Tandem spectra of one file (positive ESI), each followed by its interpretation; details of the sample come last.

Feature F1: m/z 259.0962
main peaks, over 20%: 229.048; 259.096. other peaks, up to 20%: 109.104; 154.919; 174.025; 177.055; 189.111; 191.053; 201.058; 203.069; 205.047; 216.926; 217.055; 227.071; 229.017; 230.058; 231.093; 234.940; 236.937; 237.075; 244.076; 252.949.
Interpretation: C15H15O4+; most likely C15H14O4 as [M+H]+. No structure assigned. tR 8.2 min.
Fragment ions: 177.055 = C10H9O3+ | 203.069 = C12H11O3+ | 205.047 = C11H9O4+ | 227.071 = C14H11O3+ | 229.048 = C13H9O4+ | 259.096 = C15H15O4+ precursor
Possible structures for C15H14O4 [M+H]+ (probability): 0.09 4-methoxy-8,8-dimethylpyrano[2,3-f]chromen-2-one, COc1cc(=O)oc2c3c(ccc12)OC(C)(C)C=C3 | 0.07 5-Methoxyseselin, COc1cc2c(c3oc(=O)ccc13)C=CC(C)(C)O2 | 0.04 Xanthoxyletin, COc1c2c(cc3oc(=O)ccc13)OC(C)(C)C=C2 | 0.80 not listed

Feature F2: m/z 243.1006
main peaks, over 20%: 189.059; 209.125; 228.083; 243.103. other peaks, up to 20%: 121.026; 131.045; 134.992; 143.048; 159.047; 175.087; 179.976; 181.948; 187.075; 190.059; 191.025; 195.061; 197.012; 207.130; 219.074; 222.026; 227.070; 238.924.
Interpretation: The ion is C15H15O3+. A better scan would help confirm this. Some main peaks are unassigned, so the spectrum may be mixed. tR 8.5 min.

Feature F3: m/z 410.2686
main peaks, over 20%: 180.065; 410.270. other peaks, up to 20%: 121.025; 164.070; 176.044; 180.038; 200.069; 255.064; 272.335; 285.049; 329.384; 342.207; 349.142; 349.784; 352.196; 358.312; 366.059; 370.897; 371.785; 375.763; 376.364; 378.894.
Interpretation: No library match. Tentative formulas, best first: C26H36NO3+, score 0.10. Precursor loses C5H8 to 342.207. tR 8.4 min.

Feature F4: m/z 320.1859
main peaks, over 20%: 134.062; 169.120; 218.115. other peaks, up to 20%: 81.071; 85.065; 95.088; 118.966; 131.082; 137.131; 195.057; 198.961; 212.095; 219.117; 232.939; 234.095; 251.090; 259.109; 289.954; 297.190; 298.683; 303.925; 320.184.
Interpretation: C18H26NO4+; most likely C18H25NO4 as [M+H]+. No structure assigned. Some main peaks are unassigned, so the spectrum may be mixed. tR 8.6 min.

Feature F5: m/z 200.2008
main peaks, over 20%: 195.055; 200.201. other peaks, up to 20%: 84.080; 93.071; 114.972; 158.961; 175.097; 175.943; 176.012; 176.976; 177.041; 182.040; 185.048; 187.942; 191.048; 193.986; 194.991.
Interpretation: Best ion formula, uncertain: C12H26NO+. tR 8.3 min.

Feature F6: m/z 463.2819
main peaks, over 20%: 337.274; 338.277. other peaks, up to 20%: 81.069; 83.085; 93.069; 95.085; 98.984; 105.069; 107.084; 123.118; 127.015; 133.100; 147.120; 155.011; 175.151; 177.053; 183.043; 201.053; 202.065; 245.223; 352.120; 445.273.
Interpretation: [M+H]+ of C23H43O7P; a weak lead is CCCCCC=CCC=CCCCCCCCC(=O)OCC(O)COP(=O)(O)OCC or something close to it. Likely class: Glycerophospholipids. tR 8.1 min.
Fragment ions: 81.069 = C6H9+ | 127.015 = C2H8O4P+ | 183.043 = C12H7O2+ | 337.274 = C21H37O3+
Possible structures for C23H43O7P [M+H]+ (probability): 0.41 CCCCCC=CCC=CCCCCCCCC(=O)OCC(O)COP(=O)(O)OCC | 0.05 CCCCCC=CCC=CCCCCCCCC(=O)OC(CO)COP(=O)(O)OCC (in silico) | 0.54 not listed

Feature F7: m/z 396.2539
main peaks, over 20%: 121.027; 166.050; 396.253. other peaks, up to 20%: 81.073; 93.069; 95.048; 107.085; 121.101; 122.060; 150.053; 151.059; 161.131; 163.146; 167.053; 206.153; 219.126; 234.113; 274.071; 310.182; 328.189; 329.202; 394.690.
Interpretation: Best ion formula, uncertain: C25H34NO3+. tR 8.4 min.
Fragment ions: 93.069 = C7H9+ | 107.085 = C8H11+ | 121.027 = C7H5O2+ | 150.053 = C8H8NO2+ | 161.131 = C12H17+ | 166.050 = C8H8NO3+ | 206.153 = C13H20NO+ | 234.113 = C13H16NO3+ | 328.189 = C20H26NO3+ | 396.253 = C25H34NO3+ precursor

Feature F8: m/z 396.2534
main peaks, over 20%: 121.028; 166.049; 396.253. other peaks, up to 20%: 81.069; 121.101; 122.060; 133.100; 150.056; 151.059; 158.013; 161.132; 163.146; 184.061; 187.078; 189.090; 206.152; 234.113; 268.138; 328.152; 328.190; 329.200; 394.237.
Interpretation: Best ion formula, uncertain: C25H34NO3+. tR 8.3 min.
Fragment ions: 81.069 = C6H9+ | 121.028 = C7H5O2+ | 121.101 = C9H13+ | 150.056 = C8H8NO2+ | 161.132 = C12H17+ | 163.146 = C12H19+ | 166.049 = C8H8NO3+ | 206.152 = C13H20NO+ | 234.113 = C13H16NO3+ | 328.190 = C20H26NO3+ | 396.253 = C25H34NO3+ precursor

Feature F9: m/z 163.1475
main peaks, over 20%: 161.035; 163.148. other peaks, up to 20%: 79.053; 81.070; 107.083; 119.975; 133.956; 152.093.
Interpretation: Best ion formula, uncertain: C12H19+. A better scan would help confirm this. tR 8.2 min.

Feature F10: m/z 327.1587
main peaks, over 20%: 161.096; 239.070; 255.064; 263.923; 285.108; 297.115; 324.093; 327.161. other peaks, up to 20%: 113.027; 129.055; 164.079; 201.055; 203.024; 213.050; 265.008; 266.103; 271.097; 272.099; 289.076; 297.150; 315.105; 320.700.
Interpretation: Best ion formula, uncertain: C20H23O4+. tR 8.5 min.

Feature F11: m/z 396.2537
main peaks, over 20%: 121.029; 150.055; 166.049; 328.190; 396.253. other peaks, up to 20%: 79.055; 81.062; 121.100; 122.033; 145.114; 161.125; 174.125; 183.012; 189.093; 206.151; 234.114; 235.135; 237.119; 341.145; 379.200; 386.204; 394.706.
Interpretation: Best ion formula, uncertain: C25H34NO3+. tR 8.4 min.
Fragment ions: 79.055 = C6H7+ | 121.029 = C7H5O2+ | 121.100 = C9H13+ | 150.055 = C8H8NO2+ | 166.049 = C8H8NO3+ | 328.190 = C20H26NO3+ | 396.253 = C25H34NO3+ precursor

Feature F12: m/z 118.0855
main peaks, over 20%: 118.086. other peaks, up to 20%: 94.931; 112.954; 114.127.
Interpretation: Best ion formula, uncertain: C5H12NO2+. A better scan would help confirm this. tR 8.4 min.

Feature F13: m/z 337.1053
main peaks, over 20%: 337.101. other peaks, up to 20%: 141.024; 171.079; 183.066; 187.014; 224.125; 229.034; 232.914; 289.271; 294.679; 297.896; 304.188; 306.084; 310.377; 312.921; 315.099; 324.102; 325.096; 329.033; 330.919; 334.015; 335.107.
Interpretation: Best ion formula, uncertain: C18H18NaO5+. A better scan would help confirm this. tR 8.5 min.

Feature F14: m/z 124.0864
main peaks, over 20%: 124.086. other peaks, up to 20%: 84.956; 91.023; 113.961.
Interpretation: Best ion formula, uncertain: C6H10N3+. A better scan would help confirm this. tR 8.3 min.

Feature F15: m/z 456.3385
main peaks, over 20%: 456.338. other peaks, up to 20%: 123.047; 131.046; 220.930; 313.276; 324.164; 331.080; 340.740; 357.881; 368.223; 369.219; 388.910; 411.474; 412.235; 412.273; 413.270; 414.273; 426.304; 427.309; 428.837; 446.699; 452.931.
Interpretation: [M]+ of C31H42N3, probably ethyl violet, CCN(CC)c1ccc(C(=C2C=CC(=[N+](CC)CC)C=C2)c2ccc(N(CC)CC)cc2)cc1. tR 8.5 min.
Fragment ions: 412.273 = C28H34N3+ | 427.309 = C30H39N2+ | 456.338 = C31H42N3+ precursor
Possible structures for C31H42N3 [M]+ (probability): 0.83 ethyl violet, CCN(CC)c1ccc(C(=C2C=CC(=[N+](CC)CC)C=C2)c2ccc(N(CC)CC)cc2)cc1 | 0.17 not listed

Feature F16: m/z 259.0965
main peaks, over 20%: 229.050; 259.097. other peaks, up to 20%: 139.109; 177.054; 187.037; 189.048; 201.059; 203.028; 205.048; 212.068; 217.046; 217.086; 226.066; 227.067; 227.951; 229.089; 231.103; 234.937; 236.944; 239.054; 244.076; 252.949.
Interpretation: C15H15O4+; most likely C15H14O4 as [M+H]+. No structure assigned. tR 8.1 min.

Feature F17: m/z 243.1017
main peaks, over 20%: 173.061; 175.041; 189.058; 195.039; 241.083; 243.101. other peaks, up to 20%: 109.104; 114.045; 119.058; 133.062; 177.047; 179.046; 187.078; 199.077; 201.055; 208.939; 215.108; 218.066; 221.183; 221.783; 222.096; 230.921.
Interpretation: Best ion formula, uncertain: C15H15O3+. tR 8.5 min.

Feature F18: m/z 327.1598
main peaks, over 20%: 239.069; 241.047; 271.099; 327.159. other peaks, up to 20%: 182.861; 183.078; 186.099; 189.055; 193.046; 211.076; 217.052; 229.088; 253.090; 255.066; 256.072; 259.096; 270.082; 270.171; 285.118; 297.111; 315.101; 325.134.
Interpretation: C20H23O4+; most likely C20H22O4 as [M+H]+. No structure assigned. tR 8.3 min.

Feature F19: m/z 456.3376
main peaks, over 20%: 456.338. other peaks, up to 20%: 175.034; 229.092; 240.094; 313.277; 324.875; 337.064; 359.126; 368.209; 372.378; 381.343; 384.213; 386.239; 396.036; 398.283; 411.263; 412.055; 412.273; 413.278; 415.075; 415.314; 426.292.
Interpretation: Tentatively ethyl violet, CCN(CC)c1ccc(C(=C2C=CC(=[N+](CC)CC)C=C2)c2ccc(N(CC)CC)cc2)cc1 (C31H42N3, [M]+). tR 8.5 min.
Fragment ions: 398.283 = C29H36N+ | 412.273 = C28H34N3+ | 426.292 = C29H36N3+ | 456.338 = C31H42N3+ precursor
Possible structures for C31H42N3 [M]+ (probability): 0.61 ethyl violet, CCN(CC)c1ccc(C(=C2C=CC(=[N+](CC)CC)C=C2)c2ccc(N(CC)CC)cc2)cc1 | 0.39 not listed

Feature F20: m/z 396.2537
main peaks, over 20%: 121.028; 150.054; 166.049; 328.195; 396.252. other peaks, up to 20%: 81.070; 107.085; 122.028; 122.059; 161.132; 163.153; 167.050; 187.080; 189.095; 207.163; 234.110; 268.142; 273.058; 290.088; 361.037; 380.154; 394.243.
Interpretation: Best ion formula, uncertain: C25H34NO3+. tR 8.3 min.
Fragment ions: 81.070 = C6H9+ | 107.085 = C8H11+ | 121.028 = C7H5O2+ | 122.059 = C7H8NO+ | 150.054 = C8H8NO2+ | 161.132 = C12H17+ | 166.049 = C8H8NO3+ | 234.110 = C13H16NO3+ | 396.252 = C25H34NO3+ precursor

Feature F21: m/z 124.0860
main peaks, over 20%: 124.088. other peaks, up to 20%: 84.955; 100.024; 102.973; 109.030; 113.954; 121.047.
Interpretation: Best ion formula, uncertain: C6H10N3+. A better scan would help confirm this. tR 8.4 min.

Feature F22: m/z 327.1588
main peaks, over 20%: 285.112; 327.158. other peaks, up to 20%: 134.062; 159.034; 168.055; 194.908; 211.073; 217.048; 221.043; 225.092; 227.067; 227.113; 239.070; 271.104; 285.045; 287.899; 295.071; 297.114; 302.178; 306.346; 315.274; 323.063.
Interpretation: Best ion formula, uncertain: C20H23O4+. tR 8.5 min.

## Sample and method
Species: Citrus sinensis
Instrument: maXis 4G
Preparation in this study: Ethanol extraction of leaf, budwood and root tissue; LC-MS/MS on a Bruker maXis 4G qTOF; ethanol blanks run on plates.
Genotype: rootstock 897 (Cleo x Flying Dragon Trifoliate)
Setting: orchard grove
Disease rating: 2
Extract: ethanol
Strain: Ruby Red scion
Health: Survivor
Material: Roots
Study: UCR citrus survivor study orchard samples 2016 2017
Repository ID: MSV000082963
